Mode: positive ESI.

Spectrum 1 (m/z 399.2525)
98.984 / 100 <H4O4P+>; 399.249 / 69 <C18H40O7P+ precursor>; 299.163 / 66 <C12H28O6P+>; 199.073 / 45; 125.000 / 20 <C2H6O4P+>; 300.169 / 6; 143.010 / 5 <C2H8O5P+>; 119.086 / 4 <C9H11+>; 83.085 / 4 <C6H11+>; 116.994 / 3; 89.061 / 3; 218.939 / 3; 123.055 / 3; 296.303 / 2.
Best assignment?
Likely Tri(butoxyethyl)phosphate, CCCCOCCOP(=O)(OCCOCCCC)OCCOCCCC (C18H39O7P, [M+H]+). Retention time: 249 s.
Possible structures for C18H39O7P [M+H]+ (probability): 77% Tri(butoxyethyl)phosphate, CCCCOCCOP(=O)(OCCOCCCC)OCCOCCCC; 8% tris[1-(2-methylpropoxy)ethyl] phosphate, CC(C)COC(C)OP(=O)(OC(C)OCC(C)C)OC(C)OCC(C)C; 4% tris(6-hydroxyhexyl) phosphate, O=P(OCCCCCCO)(OCCCCCCO)OCCCCCCO; 11% not listed

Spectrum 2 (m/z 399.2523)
98.985 / 100 <H4O4P+>; 199.073 / 59 <C6H16O5P+>; 399.252 / 52 <C18H40O7P+ precursor>; 299.163 / 50 <C12H28O6P+>; 125.001 / 18 <C2H6O4P+>; 300.162 / 6; 143.012 / 5; 243.099 / 4 <C8H20O6P+>; 200.075 / 3; 80.974 / 3; 83.086 / 3; 101.099 / 2.
What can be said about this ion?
Likely Tri(butoxyethyl)phosphate, CCCCOCCOP(=O)(OCCOCCCC)OCCOCCCC (C18H39O7P, [M+H]+). Retention time: 250 s.
Possible structures for C18H39O7P [M+H]+ (probability): 89% Tri(butoxyethyl)phosphate, CCCCOCCOP(=O)(OCCOCCCC)OCCOCCCC; 11% not listed

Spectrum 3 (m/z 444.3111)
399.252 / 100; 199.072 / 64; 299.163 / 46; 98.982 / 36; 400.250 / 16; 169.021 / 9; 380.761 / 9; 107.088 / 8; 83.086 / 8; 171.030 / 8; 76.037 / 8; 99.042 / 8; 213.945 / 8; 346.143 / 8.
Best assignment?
Losses from the precursor: C2H7N to 399.252. Small ions: 83.086 C6H11+. Retention time: 250 s.

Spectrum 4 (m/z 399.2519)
98.984 / 100 <H4O4P+>; 299.163 / 43 <C12H28O6P+>; 199.074 / 41; 399.250 / 40 <C18H40O7P+ precursor>; 143.011 / 12; 125.000 / 10 <C2H6O4P+>; 116.992 / 6; 243.096 / 5; 225.089 / 4; 300.164 / 4; 83.085 / 3; 301.168 / 3; 105.067 / 3; 123.057 / 2.
Identity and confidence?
Tentatively Tri(butoxyethyl)phosphate, CCCCOCCOP(=O)(OCCOCCCC)OCCOCCCC (C18H39O7P, [M+H]+). Class: Organic phosphoric acids and derivatives. Retention time: 251 s.
Possible structures for C18H39O7P [M+H]+ (probability): 61% Tri(butoxyethyl)phosphate, CCCCOCCOP(=O)(OCCOCCCC)OCCOCCCC; 10% tris[1-(2-methylpropoxy)ethyl] phosphate, CC(C)COC(C)OP(=O)(OC(C)OCC(C)C)OC(C)OCC(C)C; 6% tris(3-hydroxyhexyl) phosphate, CCCC(O)CCOP(=O)(OCCC(O)CCC)OCCC(O)CCC; 23% not listed

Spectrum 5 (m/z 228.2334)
228.233 / 100 <C14H30NO+ precursor>; 88.076 / 17 <C4H10NO+>; 116.108 / 5 <C6H14NO+>; 102.093 / 5 <C5H12NO+>; 91.057 / 4; 118.944 / 4; 83.085 / 3 <C6H11+>; 116.967 / 3; 128.949 / 2; 92.949 / 2; 130.119 / 2; 84.081 / 2 <C5H10N+>; 96.972 / 2; 81.070 / 2 <C6H9+>.
What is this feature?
Likely formula C14H29NO ([M+H]+, ion C14H30NO+). Retention time: 251 s.
Possible structures for C14H29NO [M+H]+ (probability): 30% Tetradecanamide, CCCCCCCCCCCCCC(N)=O; 5% N-decylbutanamide, CCCCCCCCCCNC(=O)CCC; 5% N-heptylheptanamide, CCCCCCCNC(=O)CCCCCC; 60% not listed

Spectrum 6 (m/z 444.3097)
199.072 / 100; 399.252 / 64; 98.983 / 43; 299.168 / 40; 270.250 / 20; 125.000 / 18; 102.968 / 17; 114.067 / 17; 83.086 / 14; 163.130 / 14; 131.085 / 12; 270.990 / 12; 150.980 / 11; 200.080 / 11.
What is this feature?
Losses from the precursor: C2H7N to 399.252. Small ions: 83.086 C6H11+. Retention time: 252 s.

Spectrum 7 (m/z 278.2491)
81.070 / 100 <C6H9+>; 95.087 / 81 <C7H11+>; 79.057 / 41; 149.024 / 32; 105.045 / 23; 105.071 / 22 <C8H9+>; 93.072 / 15; 108.088 / 14; 119.085 / 10 <C9H11+>; 230.897 / 10; 110.963 / 9; 109.101 / 9 <C8H13+>; 135.122 / 9; 131.085 / 8 <C10H11+>.
Which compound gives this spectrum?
Tentative composition C18H32NO+. Retention time: 256 s.

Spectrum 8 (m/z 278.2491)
81.069 / 100 <C6H9+>; 95.085 / 71 <C7H11+>; 93.070 / 58 <C7H9+>; 79.054 / 55 <C6H7+>; 121.099 / 26; 261.221 / 26 <C18H29O+ (NH3 lost)>; 278.251 / 20 <C18H32NO+ precursor>; 105.069 / 20 <C8H9+>; 107.085 / 19 <C8H11+>; 91.054 / 18 <C7H7+>; 109.102 / 17 <C8H13+>; 119.085 / 15 <C9H11+>; 105.044 / 13; 119.061 / 11.
What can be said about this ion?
Likely formula C18H31NO ([M+H]+, ion C18H32NO+). Retention time: 260 s.

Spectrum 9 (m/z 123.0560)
123.055 / 100 <C6H7N2O+ precursor>; 80.049 / 83 <C5H6N+ (HNCO lost)>; 96.044 / 18 <C5H6NO+ (HCN lost)>; 78.034 / 13 <C5H4N+ (CH3NO lost)>; 101.945 / 2; 106.073 / 2; 106.029 / 2; 79.966 / 2; 105.052 / 2.
Best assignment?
Likely Nicotinamide, NC(=O)c1cccnc1 (C6H6N2O, [M+H]+). Class: Pyridines and derivatives. Retention time: 263 s.
Possible structures for C6H6N2O [M+H]+ (probability): 90% Nicotinamide, NC(=O)c1cccnc1; 10% not listed

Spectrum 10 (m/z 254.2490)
254.248 / 100 <C16H32NO+ precursor>; 83.086 / 86 <C6H11+>; 93.070 / 67 <C7H9+>; 107.084 / 64 <C8H11+>; 79.053 / 52 <C6H7+>; 81.069 / 44 <C6H9+>; 100.075 / 35 <C5H10NO+>; 198.186 / 33 <C12H24NO+ (C4H8 lost)>; 86.061 / 33 <C4H8NO+>; 83.049 / 31 <C5H7O+>; 121.103 / 31 <C9H13+>; 147.115 / 29; 97.065 / 28 <C6H9O+>; 135.117 / 24 <C10H15+>.
What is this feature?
Tentative composition C16H32NO+. Retention time: 264 s.

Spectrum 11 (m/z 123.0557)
123.055 / 100 <C6H7N2O+ precursor>; 80.049 / 91 <C5H6N+ (HNCO lost)>; 96.044 / 18 <C5H6NO+ (HCN lost)>; 78.034 / 16 <C5H4N+ (CH3NO lost)>; 105.046 / 3; 81.047 / 2; 80.931 / 2.
Best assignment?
Likely Nicotinamide, NC(=O)c1cccnc1 (C6H6N2O, [M+H]+). Retention time: 266 s.
Possible structures for C6H6N2O [M+H]+ (probability): 89% Nicotinamide, NC(=O)c1cccnc1; 11% not listed

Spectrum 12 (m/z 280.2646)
81.070 / 100 <C6H9+>; 95.086 / 66 <C7H11+>; 83.085 / 46 <C6H11+>; 79.054 / 35 <C6H7+>; 91.055 / 29 <C7H7+>; 93.070 / 28 <C7H9+>; 105.069 / 25 <C8H9+>; 280.264 / 22 <C18H34NO+ precursor>; 109.101 / 19 <C8H13+>; 97.065 / 18 <C6H9O+>; 84.080 / 13 <C5H10N+>; 263.237 / 13 <C18H31O+ (NH3 lost)>; 121.102 / 12 <C9H13+>; 133.102 / 12 <C10H13+>.
Identity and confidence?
Ion formula C18H34NO+; adduct and structure open. Retention time: 271 s.

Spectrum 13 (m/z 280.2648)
81.070 / 100 <C6H9+>; 95.086 / 66 <C7H11+>; 83.086 / 36 <C6H11+>; 79.054 / 36 <C6H7+>; 93.070 / 26 <C7H9+>; 91.054 / 25 <C7H7+>; 105.070 / 20 <C8H9+>; 109.101 / 20 <C8H13+>; 263.237 / 15 <C18H31O+ (NH3 lost)>; 119.086 / 14 <C9H11+>; 280.264 / 14 <C18H34NO+ precursor>; 107.085 / 14 <C8H11+>; 123.117 / 12 <C9H15+>; 86.060 / 11 <C4H8NO+>.
Which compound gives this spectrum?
Ion formula C18H34NO+; adduct and structure open. Retention time: 272 s.

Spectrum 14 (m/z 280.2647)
81.070 / 100 <C6H9+>; 95.085 / 82 <C7H11+>; 79.054 / 46 <C6H7+>; 83.086 / 34 <C6H11+>; 280.263 / 34 <C18H34NO+ precursor>; 91.054 / 31 <C7H7+>; 93.070 / 31 <C7H9+>; 109.102 / 29 <C8H13+>; 263.239 / 29 <C18H31O+ (NH3 lost)>; 97.064 / 17 <C6H9O+>; 133.103 / 16 <C10H13+>; 119.086 / 15 <C9H11+>; 105.070 / 14 <C8H9+>; 97.100 / 13 <C7H13+>.
Best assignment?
Ion formula C18H34NO+; adduct and structure open. Retention time: 283 s.

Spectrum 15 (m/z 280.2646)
81.070 / 100 <C6H9+>; 95.086 / 52 <C7H11+>; 280.263 / 46 <C18H34NO+ precursor>; 83.085 / 39 <C6H11+>; 109.101 / 37 <C8H13+>; 93.071 / 29 <C7H9+>; 79.055 / 27 <C6H7+>; 91.054 / 25 <C7H7+>; 97.102 / 21 <C7H13+>; 119.084 / 20 <C9H11+>; 97.063 / 20 <C6H9O+>; 100.074 / 16 <C5H10NO+>; 263.236 / 16 <C18H31O+ (NH3 lost)>; 147.116 / 15 <C11H15+>.
Which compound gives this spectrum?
Probably FA 18:2 amide, C18H33NO, as [M+H]+. Retention time: 285 s.

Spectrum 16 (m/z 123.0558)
123.055 / 100 <C6H7N2O+ precursor>; 80.050 / 75 <C5H6N+ (HNCO lost)>; 78.033 / 18 <C5H4N+ (CH3NO lost)>; 96.045 / 12 <C5H6NO+ (HCN lost)>; 106.029 / 5 <C6H4NO+ (NH3 lost)>; 79.042 / 5; 116.972 / 2; 96.022 / 2; 98.937 / 2.
Annotation?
Likely Nicotinamide, NC(=O)c1cccnc1 (C6H6N2O, [M+H]+). Retention time: 286 s.
Possible structures for C6H6N2O [M+H]+ (probability): 90% Nicotinamide, NC(=O)c1cccnc1; 10% not listed

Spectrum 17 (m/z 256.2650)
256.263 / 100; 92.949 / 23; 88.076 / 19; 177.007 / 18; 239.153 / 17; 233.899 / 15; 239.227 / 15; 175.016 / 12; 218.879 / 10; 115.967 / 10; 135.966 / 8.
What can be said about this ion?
Tentative composition C16H34NO+. This scan alone may not settle the call. Retention time: 294 s.

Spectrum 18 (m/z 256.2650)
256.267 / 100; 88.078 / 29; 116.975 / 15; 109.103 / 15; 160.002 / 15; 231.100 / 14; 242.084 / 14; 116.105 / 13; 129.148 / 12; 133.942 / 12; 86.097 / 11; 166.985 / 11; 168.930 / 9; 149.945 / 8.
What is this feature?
Tentative composition C16H34NO+. This scan alone may not settle the call. Some main peaks are unassigned, so the spectrum may be mixed. Retention time: 296 s.

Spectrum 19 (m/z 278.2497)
81.070 / 100 <C6H9+>; 95.087 / 34 <C7H11+>; 86.061 / 33 <C4H8NO+>; 83.086 / 29 <C6H11+>; 263.237 / 25; 79.053 / 22 <C6H7+>; 91.055 / 20 <C7H7+>; 109.098 / 17; 150.962 / 16; 105.043 / 15; 97.063 / 14 <C6H9O+>; 98.101 / 14; 271.875 / 13; 102.943 / 13.
Best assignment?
Tentative composition C18H32NO+. Retention time: 296 s.

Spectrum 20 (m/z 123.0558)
80.049 / 100 <C5H6N+ (HNCO lost)>; 123.055 / 100 <C6H7N2O+ precursor>; 78.033 / 19 <C5H4N+ (CH3NO lost)>; 96.045 / 15 <C5H6NO+ (HCN lost)>; 105.043 / 4; 106.027 / 4; 79.034 / 3.
Best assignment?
Likely Nicotinamide, NC(=O)c1cccnc1 (C6H6N2O, [M+H]+). Retention time: 298 s.
Possible structures for C6H6N2O [M+H]+ (probability): 89% Nicotinamide, NC(=O)c1cccnc1; 11% not listed

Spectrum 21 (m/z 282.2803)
282.279 / 100 <C18H36NO+ precursor>; 83.086 / 60 <C6H11+>; 81.070 / 41 <C6H9+>; 95.086 / 36 <C7H11+>; 93.070 / 33 <C7H9+>; 79.054 / 25 <C6H7+>; 97.065 / 21 <C6H9O+>; 83.049 / 19 <C5H7O+>; 86.059 / 19 <C4H8NO+>; 265.254 / 15 <C18H33O+ (NH3 lost)>; 105.044 / 14; 97.101 / 13 <C7H13+>; 111.080 / 11 <C7H11O+>; 149.131 / 11.
What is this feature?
Tentatively the lipid FA 18:1 amide (C18H35NO, [M+H]+). Retention time: 298 s.

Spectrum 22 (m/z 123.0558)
123.056 / 100 <C6H7N2O+ precursor>; 80.050 / 75 <C5H6N+ (HNCO lost)>; 78.035 / 11 <C5H4N+ (CH3NO lost)>; 96.045 / 10 <C5H6NO+ (HCN lost)>; 95.061 / 3 <C5H7N2+ (CO lost)>; 106.028 / 3; 105.049 / 2; 79.037 / 2; 81.058 / 2.
Best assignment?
Likely Nicotinamide, NC(=O)c1cccnc1 (C6H6N2O, [M+H]+). Class: Pyridines and derivatives. Retention time: 299 s.
Possible structures for C6H6N2O [M+H]+ (probability): 89% Nicotinamide, NC(=O)c1cccnc1; 11% not listed

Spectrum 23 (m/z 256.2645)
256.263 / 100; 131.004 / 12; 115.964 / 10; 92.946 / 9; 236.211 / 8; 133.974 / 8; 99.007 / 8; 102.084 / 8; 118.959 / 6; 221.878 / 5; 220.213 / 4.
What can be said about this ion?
Tentative composition C16H34NO+. This scan alone may not settle the call. Retention time: 299 s.

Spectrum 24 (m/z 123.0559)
80.049 / 100 <C5H6N+ (HNCO lost)>; 123.055 / 84 <C6H7N2O+ precursor>; 96.044 / 20 <C5H6NO+ (HCN lost)>; 78.033 / 10 <C5H4N+ (CH3NO lost)>; 106.032 / 4; 116.971 / 2.
Which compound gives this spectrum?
Likely Nicotinamide, NC(=O)c1cccnc1 (C6H6N2O, [M+H]+). Retention time: 300 s.
Possible structures for C6H6N2O [M+H]+ (probability): 90% Nicotinamide, NC(=O)c1cccnc1; 10% not listed

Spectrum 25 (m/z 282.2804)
83.086 / 100 <C6H11+>; 81.069 / 57 <C6H9+>; 282.280 / 49 <C18H36NO+ precursor>; 95.086 / 46 <C7H11+>; 93.069 / 42 <C7H9+>; 86.060 / 33 <C4H8NO+>; 97.065 / 33 <C6H9O+>; 114.092 / 21 <C6H12NO+>; 149.134 / 21 <C11H17+>; 100.076 / 19 <C5H10NO+>; 79.055 / 18 <C6H7+>; 84.080 / 18 <C5H10N+>; 91.055 / 17 <C7H7+>; 83.050 / 17 <C5H7O+>.
Annotation?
Tentatively the lipid FA 18:1 amide (C18H35NO, [M+H]+). Retention time: 300 s.

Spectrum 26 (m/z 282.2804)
282.280 / 100 <C18H36NO+ precursor>; 83.085 / 80 <C6H11+>; 79.053 / 58 <C6H7+>; 95.086 / 57 <C7H11+>; 93.069 / 46 <C7H9+>; 81.069 / 37 <C6H9+>; 107.085 / 35 <C8H11+>; 86.097 / 35 <C5H12N+>; 100.077 / 35 <C5H10NO+>; 265.255 / 33 <C18H33O+ (NH3 lost)>; 121.101 / 23 <C9H13+>; 149.136 / 23; 109.103 / 21 <C8H13+>; 247.251 / 20.
What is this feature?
Ion formula C18H36NO+; adduct and structure open. Retention time: 304 s.

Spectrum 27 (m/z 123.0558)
123.055 / 100 <C6H7N2O+ precursor>; 80.049 / 52 <C5H6N+ (HNCO lost)>; 78.034 / 13 <C5H4N+ (CH3NO lost)>; 96.045 / 13 <C5H6NO+ (HCN lost)>; 81.053 / 7; 95.061 / 5 <C5H7N2+ (CO lost)>; 80.931 / 4; 106.027 / 3 <C6H4NO+ (NH3 lost)>; 119.965 / 2; 105.050 / 2; 79.041 / 2.
Best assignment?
Likely Nicotinamide, NC(=O)c1cccnc1 (C6H6N2O, [M+H]+). Class: Pyridines and derivatives. Retention time: 305 s.
Possible structures for C6H6N2O [M+H]+ (probability): 90% Nicotinamide, NC(=O)c1cccnc1; 10% not listed

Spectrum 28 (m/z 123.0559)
123.055 / 100 <C6H7N2O+ precursor>; 80.050 / 69 <C5H6N+ (HNCO lost)>; 96.044 / 14 <C5H6NO+ (HCN lost)>; 78.033 / 10 <C5H4N+ (CH3NO lost)>; 106.028 / 3 <C6H4NO+ (NH3 lost)>; 74.935 / 2; 97.042 / 2; 95.061 / 2.
Identity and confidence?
Likely Nicotinamide, NC(=O)c1cccnc1 (C6H6N2O, [M+H]+). Retention time: 306 s.
Possible structures for C6H6N2O [M+H]+ (probability): 89% Nicotinamide, NC(=O)c1cccnc1; 11% not listed

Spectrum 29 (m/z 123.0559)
123.055 / 100 <C6H7N2O+ precursor>; 80.049 / 50 <C5H6N+ (HNCO lost)>; 78.033 / 21 <C5H4N+ (CH3NO lost)>; 96.045 / 10 <C5H6NO+ (HCN lost)>; 95.058 / 3; 81.054 / 3; 83.059 / 2; 100.938 / 2; 106.029 / 2 <C6H4NO+ (NH3 lost)>; 107.032 / 2; 116.973 / 2; 98.940 / 1.
What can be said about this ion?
Likely Nicotinamide, NC(=O)c1cccnc1 (C6H6N2O, [M+H]+). Retention time: 307 s.
Possible structures for C6H6N2O [M+H]+ (probability): 89% Nicotinamide, NC(=O)c1cccnc1; 11% not listed

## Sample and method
Instrument: maXis
Study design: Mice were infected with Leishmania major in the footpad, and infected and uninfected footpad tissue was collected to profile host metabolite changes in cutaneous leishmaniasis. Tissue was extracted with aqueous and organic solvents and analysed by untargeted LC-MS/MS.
Sample metadata: method: aqueous extract; run type: blank
Project: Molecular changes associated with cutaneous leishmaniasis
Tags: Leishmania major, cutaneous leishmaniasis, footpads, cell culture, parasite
